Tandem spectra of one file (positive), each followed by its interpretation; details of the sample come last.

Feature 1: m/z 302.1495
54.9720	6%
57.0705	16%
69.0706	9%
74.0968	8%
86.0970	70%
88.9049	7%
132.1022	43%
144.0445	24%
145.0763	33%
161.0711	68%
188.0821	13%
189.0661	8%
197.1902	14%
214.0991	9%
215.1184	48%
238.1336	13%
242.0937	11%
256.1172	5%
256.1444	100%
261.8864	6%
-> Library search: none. Tentative formulas, best first: C16H20N3O3+ (78% of fragment height). If right, neutral C16H19N3O3, [M+H]+. Assuming C16H20N3O3+: assigned ions: 256.1444 C15H18N3O+, 242.0937 C13H12N3O2+, 238.1336 C15H16N3+, 215.1184 C13H15N2O+, 189.0661 C10H9N2O2+, 188.0821 C10H10N3O+, 161.0711 C9H9N2O+, 145.0763 C9H9N2+, 144.0445 C9H6NO+, 132.1022 C6H14NO2+, 86.0970 C5H12N+, 74.0968 C4H12N+, 69.0706 C5H9+, 57.0705 C4H9+. Mass differences fit CH2O2 to 256.1444, CH2O2 + H2O to 238.1336. Retention 199 s.

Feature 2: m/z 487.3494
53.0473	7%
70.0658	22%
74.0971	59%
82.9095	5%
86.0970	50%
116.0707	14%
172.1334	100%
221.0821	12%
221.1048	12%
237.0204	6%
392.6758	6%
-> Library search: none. No formula scored well. By mass alone: 172.1334 C9H18NO2+, 116.0707 C5H10NO2+, 86.0970 C5H12N+. Retention 198 s.

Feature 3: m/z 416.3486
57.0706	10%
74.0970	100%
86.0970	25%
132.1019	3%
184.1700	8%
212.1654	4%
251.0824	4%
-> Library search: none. Tentative formulas, best first: C22H46N3O4+ (69% of fragment height). If right, neutral C22H45N3O4, [M+H]+. Assuming C22H46N3O4+: fragment formulas: 212.1654 C12H22NO2+, 184.1700 C11H22NO+, 86.0970 C5H12N+, 74.0970 C4H12N+, 57.0706 C4H9+. Retention 242 s.

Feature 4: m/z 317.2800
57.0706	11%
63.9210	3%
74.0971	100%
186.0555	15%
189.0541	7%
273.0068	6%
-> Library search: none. Tentative formulas, best first: C17H37N2O3+ (42% of fragment height). By mass alone: 74.0971 C4H12N+. Retention 202 s.

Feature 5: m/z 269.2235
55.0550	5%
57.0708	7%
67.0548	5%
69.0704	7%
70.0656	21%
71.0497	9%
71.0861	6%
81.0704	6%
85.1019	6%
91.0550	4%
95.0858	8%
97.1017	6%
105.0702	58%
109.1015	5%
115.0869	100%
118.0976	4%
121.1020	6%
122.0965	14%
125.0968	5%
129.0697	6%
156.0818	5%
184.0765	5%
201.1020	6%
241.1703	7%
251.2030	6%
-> Tentative composition C15H29N2O2+. Confidence 0.66. Retention 241 s.
Peaks:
55.0550 = C4H7+
57.0708 = C4H9+
67.0548 = C5H7+
69.0704 = C5H9+
70.0656 = C4H8N+ loss of C11H21NO2
71.0497 = C4H7O+ loss of C11H22N2O
71.0861 = C5H11+ loss of C10H18N2O2
81.0704 = C6H9+ loss of C9H20N2O2
85.1019 = C6H13+ loss of C9H16N2O2
91.0550 = C7H7+ loss of C8H22N2O2
95.0858 = C7H11+ loss of C8H18N2O2
97.1017 = C7H13+ loss of C8H16N2O2
105.0702 = C8H9+ loss of C7H20N2O2
109.1015 = C8H13+ loss of C7H16N2O2
115.0869 = C5H11N2O+ loss of C10H18O
121.1020 = C9H13+ loss of C6H16N2O2
122.0965 = C8H12N+ loss of C7H17NO2
125.0968 = C8H13O+ loss of C7H16N2O
129.0697 = C10H9+ loss of C5H20N2O2

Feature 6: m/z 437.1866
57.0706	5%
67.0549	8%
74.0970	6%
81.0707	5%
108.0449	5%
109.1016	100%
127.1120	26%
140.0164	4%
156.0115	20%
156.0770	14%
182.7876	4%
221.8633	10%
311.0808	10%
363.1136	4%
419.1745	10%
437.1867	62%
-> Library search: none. No formula scored well. By mass alone: 156.0770 C6H10N3O2+, 127.1120 C8H15O+, 109.1016 C8H13+, 74.0970 C4H12N+. Retention 285 s.

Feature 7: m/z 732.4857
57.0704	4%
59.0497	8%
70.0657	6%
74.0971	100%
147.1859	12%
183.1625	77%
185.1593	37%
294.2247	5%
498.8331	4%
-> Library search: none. No formula scored well. By mass alone: 70.0657 C4H8N+, 59.0497 C3H7O+. Retention 292 s.

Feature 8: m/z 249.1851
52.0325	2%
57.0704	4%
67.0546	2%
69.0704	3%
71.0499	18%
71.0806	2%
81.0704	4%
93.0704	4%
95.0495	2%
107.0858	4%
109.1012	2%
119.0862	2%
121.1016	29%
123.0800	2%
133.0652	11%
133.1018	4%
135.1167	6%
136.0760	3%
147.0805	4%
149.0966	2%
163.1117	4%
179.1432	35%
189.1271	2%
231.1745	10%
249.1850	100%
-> Likely formula C16H24O2 ([M+H]+, ion C16H25O2+). Confidence 0.89. Retention 287 s.
Peaks:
57.0704 = C4H9+ loss of C12H16O2
67.0546 = C5H7+ loss of C11H18O2
69.0704 = C5H9+ loss of C11H16O2
71.0499 = C4H7O+ loss of C12H18O
81.0704 = C6H9+ loss of C10H16O2
93.0704 = C7H9+ loss of C9H16O2
95.0495 = C6H7O+ loss of C10H18O
107.0858 = C8H11+ loss of C8H14O2
109.1012 = C8H13+ loss of C8H12O2
119.0862 = C9H11+ loss of C7H14O2
121.1016 = C9H13+ loss of C7H12O2
123.0800 = C8H11O+ loss of C8H14O
133.0652 = C9H9O+ loss of C7H16O
133.1018 = C10H13+ loss of C6H12O2
135.1167 = C10H15+ loss of C6H10O2
147.0805 = C10H11O+ loss of C6H14O
149.0966 = C10H13O+ loss of C6H12O
163.1117 = C11H15O+ loss of C5H10O
179.1432 = C12H19O+ loss of C4H6O
189.1271 = C13H17O+ loss of C3H8O
231.1745 = C16H23O+ loss of H2O
249.1850 = C16H25O2+ precursor

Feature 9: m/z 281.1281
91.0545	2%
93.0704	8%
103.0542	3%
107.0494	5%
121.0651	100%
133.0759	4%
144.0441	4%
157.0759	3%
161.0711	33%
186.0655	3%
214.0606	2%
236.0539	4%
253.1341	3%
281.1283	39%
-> Likely formula C17H16N2O2 ([M+H]+, ion C17H17N2O2+). Confidence 0.76. Retention 198 s.
Candidates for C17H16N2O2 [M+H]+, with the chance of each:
O=C1Nc2ccccc2C1C=NCCc1ccc(O)cc1, p=0.06
N-[2-(4-hydroxyphenyl)ethyl]-1H-indole-2-carboxamide, O=C(NCCc1ccc(O)cc1)c1cc2ccccc2[nH]1, p=0.04
not listed, p=0.90
Peaks:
93.0704 = C7H9+ loss of C10H8N2O2
107.0494 = C7H7O+ loss of C10H10N2O
121.0651 = C8H9O+ loss of C9H8N2O
133.0759 = C8H9N2+ loss of C9H8O2
144.0441 = C9H6NO+ loss of C8H11NO
161.0711 = C9H9N2O+ loss of C8H8O
281.1283 = C17H17N2O2+ precursor

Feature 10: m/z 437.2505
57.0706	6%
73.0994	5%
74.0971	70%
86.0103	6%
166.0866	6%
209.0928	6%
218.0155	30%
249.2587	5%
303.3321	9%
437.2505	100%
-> Tentative composition C22H38NaO7+. This ion alone may not settle the call. Much of the strong signal is not assigned to this ion. Retention 246 s.

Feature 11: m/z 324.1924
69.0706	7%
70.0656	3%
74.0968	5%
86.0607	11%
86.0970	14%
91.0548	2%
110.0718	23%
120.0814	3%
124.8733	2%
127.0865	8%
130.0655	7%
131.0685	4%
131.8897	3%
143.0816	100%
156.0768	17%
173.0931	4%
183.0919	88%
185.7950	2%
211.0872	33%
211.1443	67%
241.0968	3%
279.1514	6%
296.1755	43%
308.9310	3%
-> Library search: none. Tentative formulas, best first: C16H26N3O4+ (62% of fragment height). By mass alone: 156.0768 C6H10N3O2+, 143.0816 C6H11N2O2+, 130.0655 C9H8N+, 127.0865 C6H11N2O+, 110.0718 C5H8N3+, 86.0970 C5H12N+, 86.0607 C4H8NO+. Retention 205 s.

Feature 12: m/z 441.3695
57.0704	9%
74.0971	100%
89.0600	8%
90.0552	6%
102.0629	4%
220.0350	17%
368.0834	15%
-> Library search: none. No formula scored well. By mass alone: 90.0552 C3H8NO2+, 89.0600 C4H9O2+, 57.0704 C4H9+. Retention 298 s.

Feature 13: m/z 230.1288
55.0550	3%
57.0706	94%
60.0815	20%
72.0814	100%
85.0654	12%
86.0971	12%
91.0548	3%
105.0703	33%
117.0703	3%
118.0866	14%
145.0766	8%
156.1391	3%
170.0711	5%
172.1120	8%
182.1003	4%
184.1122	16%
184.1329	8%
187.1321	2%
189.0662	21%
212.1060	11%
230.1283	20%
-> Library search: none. No formula scored well. By mass alone: 172.1120 C12H14N+, 145.0766 C9H9N2+, 105.0703 C8H9+, 86.0971 C5H12N+, 85.0654 C5H9O+, 72.0814 C4H10N+. Retention 201 s.

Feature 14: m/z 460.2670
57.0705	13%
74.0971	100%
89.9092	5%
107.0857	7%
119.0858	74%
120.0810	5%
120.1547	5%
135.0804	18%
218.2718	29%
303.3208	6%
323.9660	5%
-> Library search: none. Tentative formulas, best first: C19H43NO9P+ (68% of fragment height); C30H38NOS+ (68% of fragment height); C24H39NNaO6+ (68% of fragment height). By mass alone: 135.0804 C9H11O+, 120.0810 C8H10N+, 119.0858 C9H11+, 107.0857 C8H11+, 74.0971 C4H12N+, 57.0705 C4H9+. Retention 279 s.

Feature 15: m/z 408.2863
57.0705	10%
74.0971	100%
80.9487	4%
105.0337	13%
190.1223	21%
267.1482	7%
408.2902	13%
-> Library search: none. Tentative formulas, best first: C22H38N3O4+ (52% of fragment height). By mass alone: 74.0971 C4H12N+. Retention 200 s.

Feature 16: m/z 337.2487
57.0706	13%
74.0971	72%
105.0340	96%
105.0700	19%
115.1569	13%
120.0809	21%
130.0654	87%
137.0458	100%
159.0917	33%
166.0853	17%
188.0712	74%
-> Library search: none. No formula scored well. By mass alone: 137.0458 C5H5N4O+, 130.0654 C9H8N+, 120.0809 C8H10N+, 105.0700 C8H9+, 74.0971 C4H12N+. Retention 218 s.

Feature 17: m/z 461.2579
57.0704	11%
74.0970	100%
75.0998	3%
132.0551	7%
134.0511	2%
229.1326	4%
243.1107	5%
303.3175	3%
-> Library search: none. No formula scored well. By mass alone: 74.0970 C4H12N+, 57.0704 C4H9+. Retention 234 s.

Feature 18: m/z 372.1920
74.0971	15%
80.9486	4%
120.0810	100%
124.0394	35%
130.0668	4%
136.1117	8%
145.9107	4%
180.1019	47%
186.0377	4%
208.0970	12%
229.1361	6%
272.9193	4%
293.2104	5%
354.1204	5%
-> Likely formula C20H25N3O4 ([M+H]+, ion C20H26N3O4+). Class: Carboxylic acids and derivatives. Confidence 0.89. Retention 212 s.
Candidates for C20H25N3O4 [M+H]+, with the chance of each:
CC(C)CC(NC(=O)c1ccco1)C(=O)NC(Cc1ccccc1)C(N)=O, p=0.48
not listed, p=0.52
Peaks:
74.0971 = C4H12N+
120.0810 = C8H10N+
124.0394 = C6H6NO2+
136.1117 = C9H14N+
180.1019 = C10H14NO2+ loss of C10H12N2O2
208.0970 = C11H14NO3+ loss of C9H12N2O

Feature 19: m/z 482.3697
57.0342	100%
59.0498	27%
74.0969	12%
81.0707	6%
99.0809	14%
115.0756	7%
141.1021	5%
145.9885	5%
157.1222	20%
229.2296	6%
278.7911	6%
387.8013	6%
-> Likely formula C24H48O8 ([M+NH4]+, ion C24H52NO8+). Confidence 0.84. Retention 275 s.
Candidates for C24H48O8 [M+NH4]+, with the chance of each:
C=CCOCC(C)OCC(C)OCC(C)OCC(C)OCC(C)OCC(C)OCC(C)O (in silico), p=0.22
not listed, p=0.78
Peaks:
57.0342 = C3H5O+
59.0498 = C3H7O+
81.0707 = C6H9+
99.0809 = C6H11O+
115.0756 = C6H11O2+
157.1222 = C9H17O2+

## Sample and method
Source: Bacillus subtilis
Treatment: sulfadimethoxine
Data set: ChemProp2-Xenobiotic Metabolism
